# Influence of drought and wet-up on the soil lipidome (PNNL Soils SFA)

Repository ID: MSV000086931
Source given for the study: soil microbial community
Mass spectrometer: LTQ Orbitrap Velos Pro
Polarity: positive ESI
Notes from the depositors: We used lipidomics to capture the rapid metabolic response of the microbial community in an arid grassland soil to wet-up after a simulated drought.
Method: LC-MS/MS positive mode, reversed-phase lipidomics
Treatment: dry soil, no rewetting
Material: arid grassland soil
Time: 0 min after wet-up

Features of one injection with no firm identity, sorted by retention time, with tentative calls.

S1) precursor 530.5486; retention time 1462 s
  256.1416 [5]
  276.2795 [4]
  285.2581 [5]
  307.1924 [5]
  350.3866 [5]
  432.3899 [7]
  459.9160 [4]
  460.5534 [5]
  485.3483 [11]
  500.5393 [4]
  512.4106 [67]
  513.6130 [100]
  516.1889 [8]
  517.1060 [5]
Composition C33H72NO3+; not identified further. This ion alone may not settle the call.

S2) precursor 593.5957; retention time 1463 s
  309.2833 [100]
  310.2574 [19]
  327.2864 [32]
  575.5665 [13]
Composition C38H77N2O2+; not identified further. A better scan would help confirm this. Some main peaks are unassigned, so the spectrum may be mixed.

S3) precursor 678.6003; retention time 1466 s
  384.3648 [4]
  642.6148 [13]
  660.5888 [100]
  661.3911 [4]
Ion C42H80NO5+, likely [M+H]+ of C42H79NO5; structure open. A better scan would help confirm this. (p = 0.72)

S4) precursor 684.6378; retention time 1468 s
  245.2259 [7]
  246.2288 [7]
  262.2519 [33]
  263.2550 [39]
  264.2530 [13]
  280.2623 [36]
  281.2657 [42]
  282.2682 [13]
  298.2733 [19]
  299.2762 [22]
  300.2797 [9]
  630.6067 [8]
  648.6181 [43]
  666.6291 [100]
Composition C42H84NO5+; not identified further. What was isolated is the M+2 isotope of that ion.

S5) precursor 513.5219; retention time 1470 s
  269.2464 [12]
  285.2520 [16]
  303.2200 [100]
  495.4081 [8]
Composition C33H69O3+; not identified further. A better scan would help confirm this. Some main peaks are unassigned, so the spectrum may be mixed.

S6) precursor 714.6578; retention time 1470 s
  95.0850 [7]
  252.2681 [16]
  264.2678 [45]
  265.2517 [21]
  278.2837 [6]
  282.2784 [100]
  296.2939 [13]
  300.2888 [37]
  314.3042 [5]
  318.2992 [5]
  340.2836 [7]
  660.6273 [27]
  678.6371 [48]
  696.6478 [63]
Tentatively the lipid Cer 43:0;O5 (C43H87NO6, [M+H]+). (p = 0.59)

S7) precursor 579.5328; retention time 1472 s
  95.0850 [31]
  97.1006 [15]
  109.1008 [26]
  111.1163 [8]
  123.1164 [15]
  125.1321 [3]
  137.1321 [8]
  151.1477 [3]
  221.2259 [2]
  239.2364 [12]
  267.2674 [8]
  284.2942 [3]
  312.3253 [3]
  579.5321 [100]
Best ion formula, uncertain: C37H71O4+.

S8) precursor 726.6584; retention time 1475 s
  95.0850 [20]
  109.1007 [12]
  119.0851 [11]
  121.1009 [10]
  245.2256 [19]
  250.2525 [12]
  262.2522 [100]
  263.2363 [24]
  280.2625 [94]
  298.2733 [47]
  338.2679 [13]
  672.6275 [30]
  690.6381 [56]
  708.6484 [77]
Tentatively the lipid Cer 44:1;O5 (C44H87NO6, [M+H]+). (p = 0.69)

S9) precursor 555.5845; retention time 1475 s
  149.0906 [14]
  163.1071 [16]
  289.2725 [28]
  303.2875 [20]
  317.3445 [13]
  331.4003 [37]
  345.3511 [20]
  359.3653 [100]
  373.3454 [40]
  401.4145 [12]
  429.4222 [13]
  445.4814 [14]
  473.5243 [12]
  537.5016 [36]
Best ion formula, uncertain: C40H75+. Some main peaks are unassigned, so the spectrum may be mixed.

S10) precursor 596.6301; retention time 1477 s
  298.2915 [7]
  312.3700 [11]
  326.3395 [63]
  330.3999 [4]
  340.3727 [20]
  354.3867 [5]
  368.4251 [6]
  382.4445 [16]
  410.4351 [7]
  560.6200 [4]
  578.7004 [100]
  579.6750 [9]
Reads as inorganic or metal-containing ion. A better scan would help confirm this. (p = 0.78)

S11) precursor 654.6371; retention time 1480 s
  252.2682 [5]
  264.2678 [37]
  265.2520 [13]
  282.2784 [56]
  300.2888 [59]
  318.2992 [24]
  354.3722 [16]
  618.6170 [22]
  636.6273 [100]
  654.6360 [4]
Likely the lipid Cer 41:0;O3 (C41H83NO4, [M+H]+). (p = 0.78)

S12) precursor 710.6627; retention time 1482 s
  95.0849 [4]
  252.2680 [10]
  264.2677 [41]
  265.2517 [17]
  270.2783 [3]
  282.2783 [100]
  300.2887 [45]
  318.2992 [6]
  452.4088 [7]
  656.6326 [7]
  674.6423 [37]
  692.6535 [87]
Tentatively the lipid Cer 44:1;O4 (C44H87NO5, [M+H]+). (p = 0.58)

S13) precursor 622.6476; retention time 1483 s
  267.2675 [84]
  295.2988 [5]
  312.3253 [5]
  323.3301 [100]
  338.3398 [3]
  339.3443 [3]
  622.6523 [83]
Formula candidates: C41H84NO2+ 0.84.

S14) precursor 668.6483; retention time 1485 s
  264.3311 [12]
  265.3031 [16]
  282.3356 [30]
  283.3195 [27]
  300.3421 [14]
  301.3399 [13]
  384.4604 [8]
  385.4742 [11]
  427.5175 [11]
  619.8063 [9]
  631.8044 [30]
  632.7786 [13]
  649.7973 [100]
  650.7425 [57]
Reads as inorganic or metal-containing ion. A better scan would help confirm this. (p = 0.67)

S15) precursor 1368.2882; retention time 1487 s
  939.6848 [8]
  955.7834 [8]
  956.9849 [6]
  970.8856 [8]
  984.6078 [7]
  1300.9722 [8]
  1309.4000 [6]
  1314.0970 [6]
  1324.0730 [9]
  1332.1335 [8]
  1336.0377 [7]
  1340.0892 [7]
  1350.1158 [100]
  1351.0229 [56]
Composition C84H171N2O10+; not identified further. This ion alone may not settle the call. Some main peaks are unassigned, so the spectrum may be mixed.
